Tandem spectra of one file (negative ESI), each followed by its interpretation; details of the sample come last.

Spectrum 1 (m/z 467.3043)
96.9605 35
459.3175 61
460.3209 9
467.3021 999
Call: Best ion formula, uncertain: C27H45O4S-. The selected precursor is its M+2 isotope peak. Retention time: 0.5 min.

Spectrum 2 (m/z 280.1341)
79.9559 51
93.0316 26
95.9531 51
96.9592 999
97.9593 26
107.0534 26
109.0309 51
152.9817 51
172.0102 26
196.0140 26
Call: Candidate ion formulas, none certain: C10H22N3O4S-, score 0.21. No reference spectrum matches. Retention time: 0.5 min.

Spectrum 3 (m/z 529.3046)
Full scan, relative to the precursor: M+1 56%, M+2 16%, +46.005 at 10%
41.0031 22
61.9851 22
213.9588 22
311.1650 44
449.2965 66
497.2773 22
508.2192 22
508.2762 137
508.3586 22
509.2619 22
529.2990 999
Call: Precursor loses CH4O to 497.2773. Low-mass fragments fit 41.0031 C2HO-. No formula scored well. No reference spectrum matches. Retention time: 0.5 min.

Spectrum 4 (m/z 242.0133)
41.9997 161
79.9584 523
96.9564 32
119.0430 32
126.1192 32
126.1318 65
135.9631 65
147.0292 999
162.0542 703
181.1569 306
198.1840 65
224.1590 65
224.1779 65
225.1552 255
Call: The ion is C9H8NO5S-. The spectrum may be mixed. Retention time: 0.5 min.

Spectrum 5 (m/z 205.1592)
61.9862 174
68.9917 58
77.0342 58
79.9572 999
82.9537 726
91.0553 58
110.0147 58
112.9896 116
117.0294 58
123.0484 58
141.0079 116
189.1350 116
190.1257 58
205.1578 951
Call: The ion is C14H21O-. This scan alone may not settle the call. Much of the strong signal is not assigned to this ion. Retention time: 0.5 min.

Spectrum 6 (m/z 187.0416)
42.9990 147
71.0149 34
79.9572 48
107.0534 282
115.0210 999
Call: Candidate ion formulas, none certain: C8H11O3S-, score 0.51. The first would be C8H12O3S as [M-H]-. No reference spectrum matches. Retention time: 0.5 min.

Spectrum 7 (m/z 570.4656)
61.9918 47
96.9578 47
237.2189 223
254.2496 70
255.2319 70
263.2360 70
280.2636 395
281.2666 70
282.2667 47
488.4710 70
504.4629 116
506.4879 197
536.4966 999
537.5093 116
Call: Best ion formula, uncertain: C34H65ClNO3-. This ion alone may not settle the call. Much of the strong signal is not assigned to this ion. Retention time: 0.5 min.

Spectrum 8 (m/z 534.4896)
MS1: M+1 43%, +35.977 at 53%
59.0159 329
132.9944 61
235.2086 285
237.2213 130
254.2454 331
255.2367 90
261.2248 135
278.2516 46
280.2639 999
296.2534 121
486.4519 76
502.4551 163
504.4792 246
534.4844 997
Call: C34H64NO3-; most likely C34H65NO3 as [M-H]-. No structure assigned. This scan alone may not settle the call. Estimated probability 0.85. Retention time: 0.5 min.
Assigned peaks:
m/z 237.2213 C16H29O-
m/z 280.2639 C18H34NO-
m/z 504.4792 C33H62NO2- loss of CH2O
m/z 534.4844 C34H64NO3- precursor

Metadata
Species: Homo sapiens
Instrument: ABI Sciex 6600 TripleTOF
Run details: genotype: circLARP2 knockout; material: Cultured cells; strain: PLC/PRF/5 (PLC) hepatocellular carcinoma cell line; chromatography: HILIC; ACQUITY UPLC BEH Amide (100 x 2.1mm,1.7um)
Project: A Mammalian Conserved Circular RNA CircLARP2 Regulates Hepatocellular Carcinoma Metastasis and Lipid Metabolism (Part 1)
